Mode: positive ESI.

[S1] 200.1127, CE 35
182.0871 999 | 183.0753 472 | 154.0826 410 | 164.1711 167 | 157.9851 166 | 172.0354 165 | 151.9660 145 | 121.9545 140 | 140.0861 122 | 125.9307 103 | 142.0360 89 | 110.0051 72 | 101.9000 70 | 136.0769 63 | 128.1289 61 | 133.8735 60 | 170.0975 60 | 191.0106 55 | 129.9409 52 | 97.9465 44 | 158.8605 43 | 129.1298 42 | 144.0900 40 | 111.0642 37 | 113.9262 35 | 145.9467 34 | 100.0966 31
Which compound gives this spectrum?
Tentative composition C6H18NO6+. This ion alone may not settle the call. Much of the strong signal is not assigned to this ion. RT 17.3 min.

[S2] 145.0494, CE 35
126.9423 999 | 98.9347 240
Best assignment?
Tentative composition C6H9O4+. Much of the strong signal is not assigned to this ion. RT 17.3 min.

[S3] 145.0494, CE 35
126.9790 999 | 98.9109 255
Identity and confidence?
Tentative composition C6H9O4+. Much of the strong signal is not assigned to this ion. RT 17.4 min.

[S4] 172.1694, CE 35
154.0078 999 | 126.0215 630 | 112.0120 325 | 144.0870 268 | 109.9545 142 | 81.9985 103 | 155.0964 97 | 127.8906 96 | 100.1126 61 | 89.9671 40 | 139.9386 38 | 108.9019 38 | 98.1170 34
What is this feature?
Tentative composition C10H22NO+. Much of the strong signal is not assigned to this ion. RT 17.5 min.

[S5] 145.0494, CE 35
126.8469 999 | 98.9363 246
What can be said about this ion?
Tentative composition C6H9O4+. Much of the strong signal is not assigned to this ion. RT 17.8 min.

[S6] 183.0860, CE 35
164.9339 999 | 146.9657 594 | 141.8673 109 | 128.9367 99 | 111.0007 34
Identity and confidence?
Reads as siloxane background ion. A better scan would help confirm this. Confidence 0.93. RT 17.9 min.

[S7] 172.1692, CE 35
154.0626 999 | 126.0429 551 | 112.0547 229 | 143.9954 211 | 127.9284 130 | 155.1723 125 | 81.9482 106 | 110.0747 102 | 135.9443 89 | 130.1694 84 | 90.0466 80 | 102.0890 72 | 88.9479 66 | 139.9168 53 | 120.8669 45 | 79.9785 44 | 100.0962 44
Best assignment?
Tentative composition C10H22NO+. Much of the strong signal is not assigned to this ion. RT 18.1 min.

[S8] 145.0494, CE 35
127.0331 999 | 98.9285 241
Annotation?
Tentative composition C6H9O4+. Much of the strong signal is not assigned to this ion. RT 18.3 min.

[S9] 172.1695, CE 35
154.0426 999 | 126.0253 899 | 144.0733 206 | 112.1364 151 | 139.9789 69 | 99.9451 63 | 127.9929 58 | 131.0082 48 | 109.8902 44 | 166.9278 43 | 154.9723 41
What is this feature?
Tentative composition C10H22NO+. Much of the strong signal is not assigned to this ion. RT 18.5 min.

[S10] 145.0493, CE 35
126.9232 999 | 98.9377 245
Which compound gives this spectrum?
Tentative composition C6H9O4+. Much of the strong signal is not assigned to this ion. RT 18.7 min.

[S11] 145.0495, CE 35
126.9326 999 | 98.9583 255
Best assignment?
Tentative composition C6H9O4+. Much of the strong signal is not assigned to this ion. RT 18.8 min.

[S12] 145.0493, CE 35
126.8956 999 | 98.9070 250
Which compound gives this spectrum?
Tentative composition C6H9O4+. A better scan would help confirm this. Much of the strong signal is not assigned to this ion. RT 18.8 min.

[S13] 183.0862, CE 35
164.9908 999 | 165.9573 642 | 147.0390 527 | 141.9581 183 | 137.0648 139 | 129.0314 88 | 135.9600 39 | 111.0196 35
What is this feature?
Tentative composition C6H15O6+. A better scan would help confirm this. Much of the strong signal is not assigned to this ion. RT 18.9 min.

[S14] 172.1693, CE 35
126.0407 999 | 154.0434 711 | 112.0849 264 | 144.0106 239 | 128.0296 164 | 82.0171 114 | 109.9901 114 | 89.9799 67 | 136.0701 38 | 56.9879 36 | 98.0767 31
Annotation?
Tentative composition C10H22NO+. Much of the strong signal is not assigned to this ion. RT 19.0 min.

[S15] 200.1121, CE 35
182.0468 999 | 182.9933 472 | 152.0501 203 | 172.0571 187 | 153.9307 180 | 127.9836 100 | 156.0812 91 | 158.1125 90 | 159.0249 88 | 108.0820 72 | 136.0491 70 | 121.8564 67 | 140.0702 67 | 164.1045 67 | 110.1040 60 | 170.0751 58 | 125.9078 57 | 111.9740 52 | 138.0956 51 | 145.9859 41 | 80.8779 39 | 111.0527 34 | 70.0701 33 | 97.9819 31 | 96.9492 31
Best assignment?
No annotation. RT 19.1 min.

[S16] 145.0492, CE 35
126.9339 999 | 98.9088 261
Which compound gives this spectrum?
Tentative composition C6H9O4+. A better scan would help confirm this. Much of the strong signal is not assigned to this ion. RT 19.2 min.

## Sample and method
Listed for the study as a whole: Petroselinum crispum, blank sample
Acquired on: LTQ-FT (Thermo Fisher Scientific)
This injection: tissue: shoot; organism: Petroselinum crispum; cultivar: Paramount
Project: LC-MS analysis of parsley
